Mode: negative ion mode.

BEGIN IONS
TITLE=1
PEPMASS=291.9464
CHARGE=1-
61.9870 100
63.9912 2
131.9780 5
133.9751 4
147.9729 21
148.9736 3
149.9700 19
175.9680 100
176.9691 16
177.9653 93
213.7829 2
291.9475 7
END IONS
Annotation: Likely inorganic or metal-containing ion. Estimated probability 0.80. It comes off at 9.9 min. Collision energy 30.

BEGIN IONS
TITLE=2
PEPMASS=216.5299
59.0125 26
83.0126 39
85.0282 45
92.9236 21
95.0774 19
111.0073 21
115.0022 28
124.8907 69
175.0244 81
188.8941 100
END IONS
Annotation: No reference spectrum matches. Formula: undetermined. It comes off at 2.8 min. Collision energy 30.

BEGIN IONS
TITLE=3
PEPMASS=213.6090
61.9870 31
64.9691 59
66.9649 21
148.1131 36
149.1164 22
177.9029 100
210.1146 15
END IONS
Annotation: Likely inorganic or metal-containing ion. Estimated probability 0.65. It comes off at 5.8 min. Collision energy 30.

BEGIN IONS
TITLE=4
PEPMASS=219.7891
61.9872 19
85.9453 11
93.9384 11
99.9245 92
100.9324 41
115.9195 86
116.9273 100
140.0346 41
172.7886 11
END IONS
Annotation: Likely inorganic or metal-containing ion. Estimated probability 0.65. It comes off at 3.4 min. Collision energy 30.

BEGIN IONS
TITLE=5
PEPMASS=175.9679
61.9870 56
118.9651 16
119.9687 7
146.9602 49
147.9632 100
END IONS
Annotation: Likely inorganic or metal-containing ion. Estimated probability 0.80. The spectrum may be mixed. It comes off at 10.5 min. Collision energy 30.

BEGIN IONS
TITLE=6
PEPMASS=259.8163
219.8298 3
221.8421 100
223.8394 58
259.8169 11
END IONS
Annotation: Likely inorganic or metal-containing ion. Estimated probability 0.65. It comes off at 0.9 min. Collision energy 30.

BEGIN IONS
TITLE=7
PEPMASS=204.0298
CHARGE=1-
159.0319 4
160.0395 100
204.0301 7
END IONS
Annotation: Likely formula C10H7NO4 ([M-H]-, ion C10H6NO4-). Estimated probability 0.99. It comes off at 6.9 min. Collision energy 30.

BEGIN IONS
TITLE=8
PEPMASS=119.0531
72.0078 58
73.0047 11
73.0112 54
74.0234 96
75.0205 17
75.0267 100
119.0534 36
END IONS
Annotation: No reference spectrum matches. Formula: undetermined. Precursor loses C2H6O to 73.0112. It comes off at 8.1 min. Collision energy 30.

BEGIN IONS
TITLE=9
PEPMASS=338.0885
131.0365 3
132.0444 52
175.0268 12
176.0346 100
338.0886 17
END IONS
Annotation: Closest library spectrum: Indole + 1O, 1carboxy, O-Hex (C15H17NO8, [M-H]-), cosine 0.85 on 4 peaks; too weak to name it. Formula: undetermined. Precursor loses C6H10O5 to 176.0346. It comes off at 6.2 min. Collision energy 30.

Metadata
Sample origin: Arabidopsis thaliana
MS platform: Thermo Q Exactive HF hybrid Orbitrap
Run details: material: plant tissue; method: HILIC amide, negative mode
Title: Arabidopsis Nit1 knockout metabolomics
Accession: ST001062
